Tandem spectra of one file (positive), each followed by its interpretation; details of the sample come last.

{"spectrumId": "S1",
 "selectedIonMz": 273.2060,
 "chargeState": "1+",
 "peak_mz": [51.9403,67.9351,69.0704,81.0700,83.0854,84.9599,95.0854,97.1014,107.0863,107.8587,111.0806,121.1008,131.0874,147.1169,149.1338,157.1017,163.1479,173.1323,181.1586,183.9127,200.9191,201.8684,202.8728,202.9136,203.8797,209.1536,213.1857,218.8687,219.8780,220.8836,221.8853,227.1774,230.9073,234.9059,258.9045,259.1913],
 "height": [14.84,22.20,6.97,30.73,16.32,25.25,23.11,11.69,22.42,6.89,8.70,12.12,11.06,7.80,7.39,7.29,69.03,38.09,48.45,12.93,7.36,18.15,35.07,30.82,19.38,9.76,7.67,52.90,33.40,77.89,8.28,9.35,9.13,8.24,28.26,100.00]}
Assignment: Likely formula C15H28O4 ([M+H]+, ion C15H29O4+). The spectrum may be mixed. RT 704 s. Energy setting: 32.

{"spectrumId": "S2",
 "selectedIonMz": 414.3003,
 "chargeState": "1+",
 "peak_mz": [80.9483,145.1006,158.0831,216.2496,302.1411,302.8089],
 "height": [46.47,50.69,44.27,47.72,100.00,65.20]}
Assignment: Ion formula C26H40NO3+; adduct and structure open. This scan alone may not settle the call. RT 705 s. Energy setting: 32.

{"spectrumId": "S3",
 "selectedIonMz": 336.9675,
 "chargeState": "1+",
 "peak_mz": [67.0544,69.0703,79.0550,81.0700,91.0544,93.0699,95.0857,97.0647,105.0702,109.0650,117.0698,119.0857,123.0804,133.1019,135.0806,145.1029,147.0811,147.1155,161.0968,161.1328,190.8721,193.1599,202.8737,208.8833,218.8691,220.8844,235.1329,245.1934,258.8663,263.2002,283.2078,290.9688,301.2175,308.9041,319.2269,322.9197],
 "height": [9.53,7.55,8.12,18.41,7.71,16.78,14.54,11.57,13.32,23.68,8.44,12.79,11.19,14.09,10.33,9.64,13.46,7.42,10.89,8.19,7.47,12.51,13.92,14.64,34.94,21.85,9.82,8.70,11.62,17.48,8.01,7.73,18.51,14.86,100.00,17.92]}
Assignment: Small ions: 135.0806 C9H11O+, 133.1019 C10H13+, 123.0804 C8H11O+, 119.0857 C9H11+, 117.0698 C9H9+, 109.0650 C7H9O+, 105.0702 C8H9+, 97.0647 C6H9O+, 95.0857 C7H11+, 93.0699 C7H9+, 91.0544 C7H7+, 81.0700 C6H9+, 69.0703 C5H9+, 67.0544 C5H7+. No confident formula. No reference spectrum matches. The spectrum may be mixed. RT 706 s. Energy setting: 32.

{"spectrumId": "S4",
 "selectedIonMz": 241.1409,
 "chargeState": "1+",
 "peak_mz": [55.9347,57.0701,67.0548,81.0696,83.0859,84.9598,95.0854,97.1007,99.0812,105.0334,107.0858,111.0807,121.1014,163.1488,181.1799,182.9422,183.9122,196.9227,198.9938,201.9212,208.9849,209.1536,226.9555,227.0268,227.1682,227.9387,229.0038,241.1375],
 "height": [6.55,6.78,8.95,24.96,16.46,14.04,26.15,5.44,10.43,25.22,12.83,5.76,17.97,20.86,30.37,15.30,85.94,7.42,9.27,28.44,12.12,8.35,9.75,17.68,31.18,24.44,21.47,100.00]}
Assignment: Small ions: 97.1007 C7H13+, 83.0859 C6H11+, 57.0701 C4H9+. No confident formula. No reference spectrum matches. The spectrum may be mixed. RT 704 s. Energy setting: 32.

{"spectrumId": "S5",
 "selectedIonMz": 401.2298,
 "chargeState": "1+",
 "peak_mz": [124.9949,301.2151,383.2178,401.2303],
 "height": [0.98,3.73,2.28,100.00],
 "label": ["","C18H30NaO2+","","C22H34NaO5+ precursor"]}
Assignment: Best ion formula, uncertain: C22H34NaO5+. (p = 0.88). RT 703 s. Energy setting: 32.

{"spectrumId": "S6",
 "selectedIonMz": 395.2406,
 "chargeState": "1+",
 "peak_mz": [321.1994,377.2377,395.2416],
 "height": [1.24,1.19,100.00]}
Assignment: Best ion formula, uncertain: C20H36NaO6+. This scan alone may not settle the call. RT 707 s. Energy setting: 32.

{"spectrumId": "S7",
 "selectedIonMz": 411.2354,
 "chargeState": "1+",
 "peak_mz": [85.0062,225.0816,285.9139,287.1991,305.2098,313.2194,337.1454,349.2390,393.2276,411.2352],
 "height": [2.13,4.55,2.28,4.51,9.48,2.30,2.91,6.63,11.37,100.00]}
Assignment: Best ion formula, uncertain: C20H36NaO7+. Another ion of the same compound would help confirm this. RT 704 s. Energy setting: 32.

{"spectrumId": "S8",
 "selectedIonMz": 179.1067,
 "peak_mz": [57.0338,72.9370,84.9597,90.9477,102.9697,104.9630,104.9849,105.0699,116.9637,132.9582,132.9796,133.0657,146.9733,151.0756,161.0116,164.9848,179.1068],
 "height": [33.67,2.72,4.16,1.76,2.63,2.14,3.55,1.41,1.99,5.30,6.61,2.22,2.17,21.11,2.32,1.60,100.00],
 "label": ["C3H5O+","","","","","","","C8H9+","","","","C9H9O+","","C9H11O2+","","","C11H15O2+ precursor"]}
Assignment: Likely formula C11H14O2 ([M+H]+, ion C11H15O2+). (p = 0.90) The spectrum may be mixed. RT 706 s. Energy setting: 32.
Structure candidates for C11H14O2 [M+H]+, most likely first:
  1-(4-ethoxyphenyl)propan-1-one, CCOc1ccc(C(=O)CC)cc1 19%
  other 81%

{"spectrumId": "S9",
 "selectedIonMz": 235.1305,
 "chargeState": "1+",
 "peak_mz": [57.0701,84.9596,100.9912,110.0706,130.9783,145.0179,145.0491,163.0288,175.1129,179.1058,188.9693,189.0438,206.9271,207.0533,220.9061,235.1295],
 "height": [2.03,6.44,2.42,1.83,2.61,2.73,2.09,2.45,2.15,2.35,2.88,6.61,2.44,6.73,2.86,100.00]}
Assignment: Best ion formula, uncertain: C12H20NaO3+. The call may need more than this one scan. RT 707 s. Energy setting: 32.

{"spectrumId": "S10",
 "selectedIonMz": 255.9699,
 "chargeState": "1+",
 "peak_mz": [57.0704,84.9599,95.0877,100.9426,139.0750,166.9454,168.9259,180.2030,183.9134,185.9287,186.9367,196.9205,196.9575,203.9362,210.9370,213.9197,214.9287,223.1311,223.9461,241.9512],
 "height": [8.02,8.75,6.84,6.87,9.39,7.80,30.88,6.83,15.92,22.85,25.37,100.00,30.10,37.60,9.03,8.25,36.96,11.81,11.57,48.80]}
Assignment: Likely inorganic or metal-containing ion. (p = 0.80) The spectrum may be mixed. RT 704 s. Energy setting: 32.

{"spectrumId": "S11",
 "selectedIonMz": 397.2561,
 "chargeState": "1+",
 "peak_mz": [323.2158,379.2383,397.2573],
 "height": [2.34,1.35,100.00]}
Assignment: Best ion formula, uncertain: C20H38NaO6+. Another ion of the same compound would help confirm this. RT 704 s. Energy setting: 32.

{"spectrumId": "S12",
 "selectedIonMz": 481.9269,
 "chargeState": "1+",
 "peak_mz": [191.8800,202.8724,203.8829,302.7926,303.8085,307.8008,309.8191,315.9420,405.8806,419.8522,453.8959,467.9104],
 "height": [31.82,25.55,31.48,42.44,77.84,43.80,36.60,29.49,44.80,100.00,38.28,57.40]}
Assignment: Likely inorganic or metal-containing ion. (p = 0.80) The spectrum may be mixed. RT 703 s. Energy setting: 32.

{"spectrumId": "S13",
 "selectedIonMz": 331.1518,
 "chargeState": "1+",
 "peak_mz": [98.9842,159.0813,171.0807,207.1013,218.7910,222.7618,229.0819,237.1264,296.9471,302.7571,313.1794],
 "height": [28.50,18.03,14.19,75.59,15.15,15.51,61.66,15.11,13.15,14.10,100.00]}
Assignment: Ion formula C17H24NaO5+; adduct and structure open. Another ion of the same compound would help confirm this. RT 706 s. Energy setting: 32.

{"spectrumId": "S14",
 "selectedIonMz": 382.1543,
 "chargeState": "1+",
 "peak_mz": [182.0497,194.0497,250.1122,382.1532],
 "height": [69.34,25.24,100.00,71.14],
 "label": ["C6H8N5S+","C7H8N5S+","C11H16N5S+ (*n1cnc2c(NCC=C(C)C)nc(SC)nc21)","C16H24N5O4S+ precursor"]}
Assignment: [M+H]+ of C16H23N5O4S, probably CSc1nc(NCC=C(C)C)c2ncn(C3OC(CO)C(O)C3O)c2n1. (p = 0.77). RT 705 s. Energy setting: 32.
Structure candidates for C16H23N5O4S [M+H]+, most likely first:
  CSc1nc(NCC=C(C)C)c2ncn(C3OC(CO)C(O)C3O)c2n1 77%
  other 23%

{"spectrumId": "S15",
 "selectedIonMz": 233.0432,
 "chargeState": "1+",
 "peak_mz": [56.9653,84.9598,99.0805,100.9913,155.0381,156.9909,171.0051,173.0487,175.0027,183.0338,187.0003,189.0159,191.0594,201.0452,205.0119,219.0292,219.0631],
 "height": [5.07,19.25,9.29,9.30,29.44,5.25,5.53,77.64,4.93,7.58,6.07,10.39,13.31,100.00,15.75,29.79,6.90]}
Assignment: No confident formula. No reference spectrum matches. The spectrum may be mixed. RT 706 s. Energy setting: 32.

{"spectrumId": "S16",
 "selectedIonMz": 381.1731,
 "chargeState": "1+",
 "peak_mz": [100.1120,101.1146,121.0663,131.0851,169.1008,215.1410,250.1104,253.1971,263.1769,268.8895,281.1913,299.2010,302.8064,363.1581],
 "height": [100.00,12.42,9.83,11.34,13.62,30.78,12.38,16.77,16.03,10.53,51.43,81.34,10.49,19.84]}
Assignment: Small ions: 169.1008 C13H13+, 131.0851 C10H11+, 100.1120 C6H14N+. No confident formula. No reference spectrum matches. RT 705 s. Energy setting: 32.

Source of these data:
Organism or sample type: Homo sapiens
Instrument: Thermo Q Exactive HF-X Orbitrap
Run details: clinical group: low semen quality; material: seminal plasma; birth outcome: Live birth; chromatography: Reversed phase; Acquity UPLC HSS T3 C18 (100 x 2.1mm, 1.8um); seminal quality: LSQ
Project: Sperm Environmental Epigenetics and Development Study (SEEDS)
